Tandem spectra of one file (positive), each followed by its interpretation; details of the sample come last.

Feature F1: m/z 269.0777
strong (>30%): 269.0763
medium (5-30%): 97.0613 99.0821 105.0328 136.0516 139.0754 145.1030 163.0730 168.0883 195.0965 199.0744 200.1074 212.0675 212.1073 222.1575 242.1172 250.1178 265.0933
Tentative composition C14H14NaO4+. tR 3.8 min.

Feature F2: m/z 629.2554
strong (>30%): 175.0374 [C10H7O3+] 222.0733 324.1558 [C17H24O6+•] 525.2430 627.2988
medium (5-30%): 119.0838 147.0442 [C9H7O2+] 207.0540 223.0965 224.1047 229.0847 [C14H13O3+] 258.0733 [C11H14O7+•] 264.0354 325.1606 465.2973 507.2247 526.2422 612.2413
Tentative composition C31H42NaO12+. Confidence 0.84. tR 3.8 min.

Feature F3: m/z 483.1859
strong (>30%): 217.1223 235.1326 [C14H19O3+]
medium (5-30%): 85.0268 109.0271 [C6H5O2+] 127.0384 [C6H7O3+] 142.0767 145.0490 [C6H9O4+] 157.0999 [C12H13+] 185.0964 202.0977 [C13H14O2+•] 218.1251 231.0492 [C9H11O7+] 236.1333 242.0783 [C11H14O6+•] 259.0955 [C15H15O4+] 259.1315 [C16H19O3+] 267.0634 301.1421 [C18H21O4+]
C23H31O11+; most likely C23H30O11 as [M+H]+. No structure assigned. Confidence 0.84. tR 3.8 min.

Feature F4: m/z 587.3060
strong (>30%): 201.1636 [C15H21+] 219.1739 [C15H23O+] 237.1839 [C15H25O2+] 267.0627 [C16H11O4+] 467.2283
medium (5-30%): 119.0855 [C9H11+] 127.0387 [C6H7O3+] 145.1007 [C11H13+] 159.1168 [C12H15+] 161.1312 [C12H17+] 162.1361 202.1651 203.1801 220.1791 245.0790 [C14H13O4+] 268.0664 468.2343 587.3063 [C29H47O12+ precursor]
Tentative composition C29H47O12+. Confidence 0.80. tR 3.8 min.

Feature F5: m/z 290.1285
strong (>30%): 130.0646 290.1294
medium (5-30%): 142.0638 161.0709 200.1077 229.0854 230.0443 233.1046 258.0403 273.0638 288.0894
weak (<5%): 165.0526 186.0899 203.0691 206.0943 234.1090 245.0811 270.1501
Small ions: 142.0638 C10H8N+, 130.0646 C9H8N+. No formula scored well. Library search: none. tR 3.8 min.

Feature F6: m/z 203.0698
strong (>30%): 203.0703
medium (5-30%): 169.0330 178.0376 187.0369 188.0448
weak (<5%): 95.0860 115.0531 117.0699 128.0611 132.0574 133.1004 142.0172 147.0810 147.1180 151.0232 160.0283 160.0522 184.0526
Tentative composition C12H11O3+. This scan alone may not settle the call. tR 3.8 min.

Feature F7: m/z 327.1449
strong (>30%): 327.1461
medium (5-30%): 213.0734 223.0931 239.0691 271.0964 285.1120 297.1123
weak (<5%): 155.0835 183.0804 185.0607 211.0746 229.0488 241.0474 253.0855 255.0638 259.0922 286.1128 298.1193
Reads as metal adduct ion. Confidence 0.55. tR 3.9 min.

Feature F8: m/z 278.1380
strong (>30%): 243.1011 [C15H15O3+ (H2O + NH3 lost)]
medium (5-30%): 189.0537 [C11H9O3+ (C4H11NO lost)] 201.0552 219.1744 244.1041
weak (<5%): 131.0497 159.0421 159.1177 173.0578 175.0374 187.0370 201.1638 213.0541
Tentative composition C15H20NO4+. This ion alone may not settle the call. Confidence 0.83. tR 3.9 min.

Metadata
Organism or sample type: Citrus sinensis
Acquired on: maXis 4G
Preparation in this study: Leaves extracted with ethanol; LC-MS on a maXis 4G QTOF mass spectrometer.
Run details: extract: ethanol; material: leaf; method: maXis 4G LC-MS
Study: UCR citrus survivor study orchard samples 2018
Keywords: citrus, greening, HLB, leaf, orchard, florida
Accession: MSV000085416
